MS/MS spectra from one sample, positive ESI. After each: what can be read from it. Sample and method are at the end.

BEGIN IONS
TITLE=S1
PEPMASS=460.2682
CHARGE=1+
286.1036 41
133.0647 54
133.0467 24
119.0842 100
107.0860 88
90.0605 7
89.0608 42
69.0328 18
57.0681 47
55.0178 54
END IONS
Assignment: Best ion formula, uncertain: C26H38NO6+. This scan alone may not settle the call. RT 1292 s.

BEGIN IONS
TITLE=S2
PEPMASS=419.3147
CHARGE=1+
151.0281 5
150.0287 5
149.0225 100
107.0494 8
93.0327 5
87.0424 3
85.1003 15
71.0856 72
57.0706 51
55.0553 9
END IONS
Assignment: Small ions: 85.1003 C6H13+, 71.0856 C5H11+, 57.0706 C4H9+. Tentative formulas, best first: C26H43O4+ (76% of fragment height). The first would be C26H42O4 as [M+H]+. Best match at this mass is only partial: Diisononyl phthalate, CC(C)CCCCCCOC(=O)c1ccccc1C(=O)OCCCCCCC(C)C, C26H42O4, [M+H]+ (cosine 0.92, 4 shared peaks). RT 1309 s.

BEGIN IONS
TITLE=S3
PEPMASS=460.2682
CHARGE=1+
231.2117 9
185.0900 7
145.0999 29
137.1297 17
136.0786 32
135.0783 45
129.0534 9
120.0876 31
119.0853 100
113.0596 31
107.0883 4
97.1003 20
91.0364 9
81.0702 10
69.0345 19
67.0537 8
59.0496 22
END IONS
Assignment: Best ion formula, uncertain: C26H38NO6+. This scan alone may not settle the call. Estimated probability 0.80. RT 1301 s.

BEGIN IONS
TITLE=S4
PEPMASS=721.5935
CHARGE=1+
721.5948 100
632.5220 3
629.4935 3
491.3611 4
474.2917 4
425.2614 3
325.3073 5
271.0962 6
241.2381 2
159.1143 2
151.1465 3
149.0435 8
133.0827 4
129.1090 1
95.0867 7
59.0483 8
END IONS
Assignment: Best ion formula, uncertain: C42H82NaO7+. This scan alone may not settle the call. RT 1304 s.

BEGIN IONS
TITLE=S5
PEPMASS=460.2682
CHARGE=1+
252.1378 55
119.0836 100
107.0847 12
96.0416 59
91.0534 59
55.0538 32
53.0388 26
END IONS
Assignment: Best ion formula, uncertain: C26H38NO6+. This scan alone may not settle the call. Estimated probability 0.80. RT 1295 s.

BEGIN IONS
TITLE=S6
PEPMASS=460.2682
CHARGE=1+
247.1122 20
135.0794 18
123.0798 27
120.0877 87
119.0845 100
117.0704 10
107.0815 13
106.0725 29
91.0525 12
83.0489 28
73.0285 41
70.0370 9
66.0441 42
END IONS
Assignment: Best ion formula, uncertain: C26H38NO6+. Estimated probability 0.82. RT 1301 s.

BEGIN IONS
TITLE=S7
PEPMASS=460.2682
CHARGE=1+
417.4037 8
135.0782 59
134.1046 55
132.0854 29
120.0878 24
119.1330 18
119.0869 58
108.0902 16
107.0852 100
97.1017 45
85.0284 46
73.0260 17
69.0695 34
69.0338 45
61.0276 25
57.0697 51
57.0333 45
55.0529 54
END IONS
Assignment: Best ion formula, uncertain: C26H38NO6+. This scan alone may not settle the call. Estimated probability 0.80. RT 1302 s.

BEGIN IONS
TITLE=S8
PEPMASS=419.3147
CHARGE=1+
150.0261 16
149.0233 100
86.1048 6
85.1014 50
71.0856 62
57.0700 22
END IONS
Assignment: Small ions: 85.1014 C6H13+, 71.0856 C5H11+, 57.0700 C4H9+. Tentative formulas, best first: C26H43O4+ (74% of fragment height). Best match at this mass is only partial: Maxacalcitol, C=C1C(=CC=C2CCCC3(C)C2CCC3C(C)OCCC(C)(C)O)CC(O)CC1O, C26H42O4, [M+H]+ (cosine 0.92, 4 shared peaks). RT 1296 s.

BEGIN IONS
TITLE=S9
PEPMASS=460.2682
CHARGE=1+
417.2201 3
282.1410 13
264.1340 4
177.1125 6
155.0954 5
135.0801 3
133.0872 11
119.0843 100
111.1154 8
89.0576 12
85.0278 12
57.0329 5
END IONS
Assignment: Best ion formula, uncertain: C26H38NO6+. This scan alone may not settle the call. Estimated probability 0.79. RT 1293 s.

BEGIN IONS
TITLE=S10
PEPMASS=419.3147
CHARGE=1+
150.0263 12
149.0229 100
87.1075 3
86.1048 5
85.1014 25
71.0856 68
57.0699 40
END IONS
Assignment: Small ions: 85.1014 C6H13+, 71.0856 C5H11+, 57.0699 C4H9+. Tentative formulas, best first: C26H43O4+ (69% of fragment height). The first would be C26H42O4 as [M+H]+. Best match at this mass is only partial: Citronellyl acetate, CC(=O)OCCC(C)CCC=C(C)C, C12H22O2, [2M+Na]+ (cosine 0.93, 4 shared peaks). RT 1309 s.

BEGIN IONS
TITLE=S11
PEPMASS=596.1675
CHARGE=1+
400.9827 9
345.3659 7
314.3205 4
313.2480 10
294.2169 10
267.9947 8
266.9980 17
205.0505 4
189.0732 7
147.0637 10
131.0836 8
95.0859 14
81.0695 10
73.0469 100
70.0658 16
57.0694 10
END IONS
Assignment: Likely siloxane background ion. This scan alone may not settle the call. Estimated probability 0.93. RT 1292 s.

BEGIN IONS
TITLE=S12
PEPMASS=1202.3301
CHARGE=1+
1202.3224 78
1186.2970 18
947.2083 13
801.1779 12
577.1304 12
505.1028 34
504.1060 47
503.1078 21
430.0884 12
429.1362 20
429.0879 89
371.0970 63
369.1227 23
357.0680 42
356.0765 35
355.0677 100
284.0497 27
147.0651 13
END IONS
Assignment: Likely siloxane background ion. This scan alone may not settle the call. Estimated probability 0.93. RT 1301 s.

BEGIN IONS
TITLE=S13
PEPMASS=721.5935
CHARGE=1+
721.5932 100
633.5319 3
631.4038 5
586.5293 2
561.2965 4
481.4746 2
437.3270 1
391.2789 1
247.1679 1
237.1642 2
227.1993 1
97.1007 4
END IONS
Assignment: Best ion formula, uncertain: C42H82NaO7+. This scan alone may not settle the call. Estimated probability 0.71. RT 1309 s.
Structure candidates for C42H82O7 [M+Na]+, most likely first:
  CCCCCCCCCCCCCCCCCC(=O)OCC(O)COCC(O)COC(=O)CCCCCCCCCCCCCCCCC, p=0.09
  CC(C)CCCCCCCCCCCCCCC(=O)OCC(O)COCC(O)COC(=O)CCCCCCCCCCCCCCC(C)C, p=0.03
  not listed, p=0.88

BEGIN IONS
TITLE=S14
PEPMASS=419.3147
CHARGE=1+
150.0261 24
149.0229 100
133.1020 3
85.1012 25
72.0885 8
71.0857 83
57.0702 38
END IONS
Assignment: Small ions: 85.1012 C6H13+, 71.0857 C5H11+, 57.0702 C4H9+. Tentative formulas, best first: C26H43O4+ (78% of fragment height). The first would be C26H42O4 as [M+H]+. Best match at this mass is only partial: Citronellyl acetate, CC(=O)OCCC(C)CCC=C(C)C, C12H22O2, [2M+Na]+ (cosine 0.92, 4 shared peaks). RT 1298 s.

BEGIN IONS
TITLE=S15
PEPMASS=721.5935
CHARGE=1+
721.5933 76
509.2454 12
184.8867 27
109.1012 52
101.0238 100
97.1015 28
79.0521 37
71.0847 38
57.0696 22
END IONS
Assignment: Best ion formula, uncertain: C42H82NaO7+. This scan alone may not settle the call. Estimated probability 0.72. RT 1306 s.
Structure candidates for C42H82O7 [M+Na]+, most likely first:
  CCCCCCCCCCCCCCCCCC(=O)OCC(O)COCC(O)COC(=O)CCCCCCCCCCCCCCCCC, p=0.09
  CC(C)CCCCCCCCCCCCCCC(=O)OCC(O)COCC(O)COC(=O)CCCCCCCCCCCCCCC(C)C, p=0.03
  not listed, p=0.88

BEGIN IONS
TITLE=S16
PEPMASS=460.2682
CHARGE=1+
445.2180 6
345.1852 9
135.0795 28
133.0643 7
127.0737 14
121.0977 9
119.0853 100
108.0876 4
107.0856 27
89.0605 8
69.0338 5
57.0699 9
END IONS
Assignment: Best ion formula, uncertain: C26H38NO6+. This scan alone may not settle the call. Estimated probability 0.80. RT 1292 s.

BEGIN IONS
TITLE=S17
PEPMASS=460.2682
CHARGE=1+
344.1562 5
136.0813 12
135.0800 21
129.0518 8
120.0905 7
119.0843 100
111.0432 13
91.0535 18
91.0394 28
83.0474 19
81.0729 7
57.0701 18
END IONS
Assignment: Best ion formula, uncertain: C26H38NO6+. This scan alone may not settle the call. RT 1299 s.

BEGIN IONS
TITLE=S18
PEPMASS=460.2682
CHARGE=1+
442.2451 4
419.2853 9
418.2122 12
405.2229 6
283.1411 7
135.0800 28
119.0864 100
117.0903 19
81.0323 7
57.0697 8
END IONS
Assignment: Best ion formula, uncertain: C26H38NO6+. This scan alone may not settle the call. Estimated probability 0.80. RT 1299 s.

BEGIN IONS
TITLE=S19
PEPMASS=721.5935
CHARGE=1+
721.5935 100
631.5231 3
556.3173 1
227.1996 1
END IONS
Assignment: Best ion formula, uncertain: C42H82NaO7+. This scan alone may not settle the call. Estimated probability 0.72. RT 1306 s.
Structure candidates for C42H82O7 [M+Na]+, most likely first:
  CCCCCCCCCCCCCCCCCC(=O)OCC(O)COCC(O)COC(=O)CCCCCCCCCCCCCCCCC, p=0.09
  CC(C)CCCCCCCCCCCCCCC(=O)OCC(O)COCC(O)COC(=O)CCCCCCCCCCCCCCC(C)C, p=0.03
  not listed, p=0.88

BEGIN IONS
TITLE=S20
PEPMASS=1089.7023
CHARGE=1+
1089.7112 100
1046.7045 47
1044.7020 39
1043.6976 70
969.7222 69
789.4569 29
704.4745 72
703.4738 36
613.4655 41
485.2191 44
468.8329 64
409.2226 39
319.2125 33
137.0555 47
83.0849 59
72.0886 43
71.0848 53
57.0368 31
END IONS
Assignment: Neutral losses: CH2O2 to 1043.6976. Small ions: 83.0849 C6H11+, 71.0848 C5H11+. RT 1299 s.

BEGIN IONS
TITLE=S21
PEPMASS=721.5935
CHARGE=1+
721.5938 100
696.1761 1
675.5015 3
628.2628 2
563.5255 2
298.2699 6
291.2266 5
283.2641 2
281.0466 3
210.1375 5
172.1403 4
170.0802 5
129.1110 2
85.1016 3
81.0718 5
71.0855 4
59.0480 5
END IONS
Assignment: Best ion formula, uncertain: C42H82NaO7+. This scan alone may not settle the call. RT 1306 s.

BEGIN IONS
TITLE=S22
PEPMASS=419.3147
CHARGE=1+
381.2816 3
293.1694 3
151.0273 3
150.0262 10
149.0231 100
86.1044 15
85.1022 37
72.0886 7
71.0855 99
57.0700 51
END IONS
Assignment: Small ions: 71.0855 C5H11+, 57.0700 C4H9+. Tentative formulas, best first: C26H43O4+ (51% of fragment height). The first would be C26H42O4 as [M+H]+. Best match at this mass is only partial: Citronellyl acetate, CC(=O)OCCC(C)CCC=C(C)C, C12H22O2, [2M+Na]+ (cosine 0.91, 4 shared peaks). RT 1295 s.

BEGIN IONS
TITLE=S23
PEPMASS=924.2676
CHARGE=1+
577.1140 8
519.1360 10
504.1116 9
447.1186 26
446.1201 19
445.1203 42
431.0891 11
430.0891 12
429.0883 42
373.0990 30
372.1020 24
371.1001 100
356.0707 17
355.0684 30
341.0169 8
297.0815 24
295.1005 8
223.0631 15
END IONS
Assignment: Likely siloxane background ion. This scan alone may not settle the call. Estimated probability 0.93. RT 1307 s.

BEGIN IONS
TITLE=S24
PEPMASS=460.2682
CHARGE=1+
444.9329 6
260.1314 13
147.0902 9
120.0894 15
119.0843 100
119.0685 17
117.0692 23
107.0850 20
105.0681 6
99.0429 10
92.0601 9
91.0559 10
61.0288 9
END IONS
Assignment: Best ion formula, uncertain: C26H38NO6+. This scan alone may not settle the call. RT 1304 s.

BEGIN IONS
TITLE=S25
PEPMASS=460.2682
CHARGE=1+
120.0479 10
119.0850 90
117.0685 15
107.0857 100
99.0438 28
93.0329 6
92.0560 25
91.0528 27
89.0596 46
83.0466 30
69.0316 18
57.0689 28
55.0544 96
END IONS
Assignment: Best ion formula, uncertain: C26H38NO6+. This scan alone may not settle the call. Estimated probability 0.79. RT 1294 s.

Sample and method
Source: Tolypocladium inflatum
Mass spectrometer: 6545 Q-TOF LC/MS
Preparation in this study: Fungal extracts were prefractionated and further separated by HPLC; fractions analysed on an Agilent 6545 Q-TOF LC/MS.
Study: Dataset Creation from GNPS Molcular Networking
